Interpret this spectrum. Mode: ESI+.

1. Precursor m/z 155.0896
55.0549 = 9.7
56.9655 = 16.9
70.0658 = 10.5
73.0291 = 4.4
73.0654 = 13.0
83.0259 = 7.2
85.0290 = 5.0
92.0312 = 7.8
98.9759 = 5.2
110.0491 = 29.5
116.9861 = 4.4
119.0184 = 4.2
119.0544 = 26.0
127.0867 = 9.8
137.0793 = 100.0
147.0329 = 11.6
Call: Mass differences fit H2O to 137.0793. Fragments with one fitting formula: 55.0549 C4H7+. Retention 0.3 min.

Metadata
Listed for the study as a whole: Botrytis cinerea, Bacillus subtilis
Mass spectrometer: Q Exactive HF
Method: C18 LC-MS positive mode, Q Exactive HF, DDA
Title: Botrytis-Bacillus - Interaction
Accession: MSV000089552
